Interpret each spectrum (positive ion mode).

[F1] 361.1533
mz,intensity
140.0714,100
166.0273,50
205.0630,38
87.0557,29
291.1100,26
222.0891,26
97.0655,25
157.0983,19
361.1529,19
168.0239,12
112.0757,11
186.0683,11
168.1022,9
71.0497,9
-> By mass alone: 140.0714 C7H10NO2+, 97.0655 C6H9O+, 87.0557 C3H7N2O+, 71.0497 C4H7O+. Tentative formulas, best first: C15H26N2O6P+ 0.28. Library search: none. Retention time: 296 s.

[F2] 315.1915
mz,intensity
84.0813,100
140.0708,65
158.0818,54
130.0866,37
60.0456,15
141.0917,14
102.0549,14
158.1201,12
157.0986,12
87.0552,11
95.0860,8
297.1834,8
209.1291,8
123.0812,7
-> Ion C15H27N2O5+, likely [M+H]+ of C15H26N2O5; structure open. Class: Carboxylic acids and derivatives. Estimated probability 0.78. Retention time: 291 s.
Assigned peaks: 60.0456 C2H6NO+; 84.0813 C5H10N+; 87.0552 C3H7N2O+; 95.0860 C7H11+; 102.0549 C4H8NO2+; 123.0812 C8H11O+; 130.0866 C6H12NO2+; 140.0708 C7H10NO2+; 141.0917 C8H13O2+; 157.0986 C7H13N2O2+; 158.0818 C7H12NO3+; 209.1291 C11H17N2O2+; 297.1834 C15H25N2O4+ loss of H2O

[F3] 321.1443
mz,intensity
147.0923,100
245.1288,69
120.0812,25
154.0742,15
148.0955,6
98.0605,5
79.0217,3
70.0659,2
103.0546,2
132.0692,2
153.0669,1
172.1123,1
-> Tentative formulas, best first: C16H21N2O5+ 0.75. The first would be C16H20N2O5 as [M+H]+. Under C16H21N2O5+: assigned ions: 245.1288 C14H17N2O2+, 147.0923 C9H11N2+, 120.0812 C8H10N+, 98.0605 C5H8NO+. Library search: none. Retention time: 290 s.

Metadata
Species: Streptomyces sp. BRA-346
MS platform: ESI-qQTOF Impact II
Study design: Streptomyces sp. BRA-346 was cultured in A1 medium with or without chemical elicitors to induce epoxyketone peptide production. Crude ethyl acetate extracts and 50% methanol C8 fractions were compared by UPLC-MS/MS and molecular networking.
Sample metadata: dose: 100 ug/ml; medium: A1 medium; treatment: ampicillin
Dataset: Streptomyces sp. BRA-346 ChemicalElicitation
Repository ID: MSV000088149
